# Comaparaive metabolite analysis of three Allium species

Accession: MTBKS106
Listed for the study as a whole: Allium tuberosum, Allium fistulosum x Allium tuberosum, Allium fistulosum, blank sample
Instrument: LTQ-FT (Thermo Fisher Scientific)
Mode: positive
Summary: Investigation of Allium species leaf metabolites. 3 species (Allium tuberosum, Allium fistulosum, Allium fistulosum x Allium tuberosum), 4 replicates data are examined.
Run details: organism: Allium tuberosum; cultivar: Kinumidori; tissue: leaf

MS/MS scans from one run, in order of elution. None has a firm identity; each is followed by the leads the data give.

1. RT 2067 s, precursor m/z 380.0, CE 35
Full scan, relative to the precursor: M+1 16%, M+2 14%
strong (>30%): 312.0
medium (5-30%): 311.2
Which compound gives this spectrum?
Likely inorganic or metal-containing ion. A better scan would help confirm this.

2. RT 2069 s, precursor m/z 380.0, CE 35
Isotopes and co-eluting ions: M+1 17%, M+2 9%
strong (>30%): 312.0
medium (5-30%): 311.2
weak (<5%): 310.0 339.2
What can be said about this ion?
Likely inorganic or metal-containing ion. A better scan would help confirm this.

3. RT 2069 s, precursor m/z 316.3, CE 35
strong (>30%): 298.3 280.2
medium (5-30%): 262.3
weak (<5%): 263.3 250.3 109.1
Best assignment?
Ion formula probably C18H38NO3+. A better scan would help confirm this. The spectrum may be mixed.

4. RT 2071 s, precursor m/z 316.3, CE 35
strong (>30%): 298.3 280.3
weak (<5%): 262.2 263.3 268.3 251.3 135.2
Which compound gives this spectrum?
Ion formula probably C18H38NO3+. A better scan would help confirm this. The spectrum may be mixed.

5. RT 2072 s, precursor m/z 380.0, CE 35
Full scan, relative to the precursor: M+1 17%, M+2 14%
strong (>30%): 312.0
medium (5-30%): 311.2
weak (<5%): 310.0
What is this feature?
Likely inorganic or metal-containing ion. A better scan would help confirm this.

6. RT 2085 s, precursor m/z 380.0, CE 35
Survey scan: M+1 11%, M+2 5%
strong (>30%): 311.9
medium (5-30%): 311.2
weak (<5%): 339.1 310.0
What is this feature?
Likely inorganic or metal-containing ion. A better scan would help confirm this.

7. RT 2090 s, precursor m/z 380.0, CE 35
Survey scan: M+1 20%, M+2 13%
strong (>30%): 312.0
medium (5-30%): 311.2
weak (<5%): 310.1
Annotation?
Likely inorganic or metal-containing ion. A better scan would help confirm this.

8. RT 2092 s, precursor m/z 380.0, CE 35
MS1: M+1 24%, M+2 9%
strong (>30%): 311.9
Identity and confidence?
Likely inorganic or metal-containing ion. A better scan would help confirm this.

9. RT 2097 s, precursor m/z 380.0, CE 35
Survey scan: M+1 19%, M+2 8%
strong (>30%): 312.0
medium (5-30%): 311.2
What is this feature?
Likely inorganic or metal-containing ion.

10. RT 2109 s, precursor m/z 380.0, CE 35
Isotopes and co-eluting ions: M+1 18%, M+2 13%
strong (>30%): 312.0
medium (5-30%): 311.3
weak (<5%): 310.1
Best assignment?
Likely inorganic or metal-containing ion. A better scan would help confirm this.

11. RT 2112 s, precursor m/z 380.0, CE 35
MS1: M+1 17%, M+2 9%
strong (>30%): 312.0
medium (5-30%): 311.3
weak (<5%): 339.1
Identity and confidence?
Likely inorganic or metal-containing ion. A better scan would help confirm this.

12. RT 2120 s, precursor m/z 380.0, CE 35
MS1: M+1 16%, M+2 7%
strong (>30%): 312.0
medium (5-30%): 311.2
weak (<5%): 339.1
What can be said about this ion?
Likely inorganic or metal-containing ion. A better scan would help confirm this.

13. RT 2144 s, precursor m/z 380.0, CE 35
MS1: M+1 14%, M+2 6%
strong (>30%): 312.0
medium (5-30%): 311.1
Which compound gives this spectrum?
Likely inorganic or metal-containing ion. A better scan would help confirm this.

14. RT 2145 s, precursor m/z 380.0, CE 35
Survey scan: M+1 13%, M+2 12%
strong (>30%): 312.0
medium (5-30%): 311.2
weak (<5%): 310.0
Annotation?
Likely inorganic or metal-containing ion. A better scan would help confirm this.

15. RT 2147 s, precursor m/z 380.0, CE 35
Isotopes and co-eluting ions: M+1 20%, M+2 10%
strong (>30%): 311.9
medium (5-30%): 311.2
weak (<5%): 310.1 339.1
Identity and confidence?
Likely inorganic or metal-containing ion. A better scan would help confirm this.

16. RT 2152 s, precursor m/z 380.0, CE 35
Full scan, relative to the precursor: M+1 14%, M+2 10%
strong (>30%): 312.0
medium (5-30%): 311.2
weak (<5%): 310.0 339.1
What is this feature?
Likely inorganic or metal-containing ion. A better scan would help confirm this.

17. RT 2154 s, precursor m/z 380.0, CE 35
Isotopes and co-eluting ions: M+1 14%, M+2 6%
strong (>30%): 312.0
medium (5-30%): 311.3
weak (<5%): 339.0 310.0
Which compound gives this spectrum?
Likely inorganic or metal-containing ion. A better scan would help confirm this.

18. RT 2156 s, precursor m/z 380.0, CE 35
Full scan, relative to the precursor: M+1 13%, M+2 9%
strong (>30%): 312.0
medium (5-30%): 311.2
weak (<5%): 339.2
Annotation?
Likely inorganic or metal-containing ion. A better scan would help confirm this.

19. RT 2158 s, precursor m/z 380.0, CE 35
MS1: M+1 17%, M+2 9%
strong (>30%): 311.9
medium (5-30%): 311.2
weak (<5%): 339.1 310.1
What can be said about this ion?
Likely inorganic or metal-containing ion.
